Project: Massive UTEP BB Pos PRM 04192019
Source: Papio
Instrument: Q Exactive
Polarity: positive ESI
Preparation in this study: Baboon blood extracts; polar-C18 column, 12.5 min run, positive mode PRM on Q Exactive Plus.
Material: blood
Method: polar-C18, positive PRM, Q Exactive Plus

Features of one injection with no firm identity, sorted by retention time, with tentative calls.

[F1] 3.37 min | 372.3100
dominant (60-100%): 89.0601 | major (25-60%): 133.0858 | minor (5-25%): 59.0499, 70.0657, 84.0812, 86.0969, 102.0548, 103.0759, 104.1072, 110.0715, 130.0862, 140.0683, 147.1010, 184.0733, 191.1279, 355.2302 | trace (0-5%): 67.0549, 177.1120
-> Tentative composition C21H42NO4+.
Peak formulas, by exact mass: 59.0499 C3H7O+; 67.0549 C5H7+; 70.0657 C4H8N+; 84.0812 C5H10N+; 86.0969 C5H12N+; 102.0548 C4H8NO2+; 103.0759 C5H11O2+; 104.1072 C5H14NO+; 130.0862 C6H12NO2+; 147.1010 C7H15O3+; 191.1279 C9H19O4+

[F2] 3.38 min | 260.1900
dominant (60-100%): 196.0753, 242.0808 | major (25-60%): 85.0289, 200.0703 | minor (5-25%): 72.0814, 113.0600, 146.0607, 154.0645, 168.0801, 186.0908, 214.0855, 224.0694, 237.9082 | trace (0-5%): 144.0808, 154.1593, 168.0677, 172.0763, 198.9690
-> By mass alone: 72.0814 C4H10N+.

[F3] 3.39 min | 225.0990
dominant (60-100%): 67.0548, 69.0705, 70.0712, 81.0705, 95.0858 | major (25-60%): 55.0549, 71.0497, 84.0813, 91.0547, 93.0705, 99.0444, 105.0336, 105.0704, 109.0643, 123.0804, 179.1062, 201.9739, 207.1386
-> Losses from the precursor: C2H8NO4P to 84.0813. By mass alone: 105.0704 C8H9+, 95.0858 C7H11+, 93.0705 C7H9+, 91.0547 C7H7+, 84.0813 C5H10N+, 81.0705 C6H9+, 69.0705 C5H9+, 67.0548 C5H7+, 55.0549 C4H7+. Tentative formulas, best first: C9H13N4O3+ (score 0.19, explains 76%). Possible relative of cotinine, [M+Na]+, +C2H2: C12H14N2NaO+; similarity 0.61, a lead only.
